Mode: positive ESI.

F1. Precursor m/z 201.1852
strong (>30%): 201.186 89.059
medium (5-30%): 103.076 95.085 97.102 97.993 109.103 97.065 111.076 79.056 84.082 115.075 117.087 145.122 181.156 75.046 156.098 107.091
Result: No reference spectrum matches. Formula: undetermined. Precursor loses C4H8 to 145.122. Small ions: 97.102 C7H13+, 89.059 C4H9O2+. Often a marker: 89.059 (polyethylene glycol unit); isomers are possible. Eluted at 5.1 min.

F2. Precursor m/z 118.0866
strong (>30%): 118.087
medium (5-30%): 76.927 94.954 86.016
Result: Ion formula probably C5H12NO2+. Eluted at 5.2 min.

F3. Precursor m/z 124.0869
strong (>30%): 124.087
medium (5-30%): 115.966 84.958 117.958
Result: Ion formula probably C6H10N3+. A better scan would help confirm this. Eluted at 5.3 min.

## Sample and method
Source given for the study: Homo sapiens
Mass spectrometer: maXis
Extract: SPE, 100% methanol elution
Method: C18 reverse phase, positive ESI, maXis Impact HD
Material: culture supernatant
Strain: Lactobacillus jensenii EX849587VC06
Setting: anaerobic
Medium: tryptic soy broth
Data set: HMP cultures full set
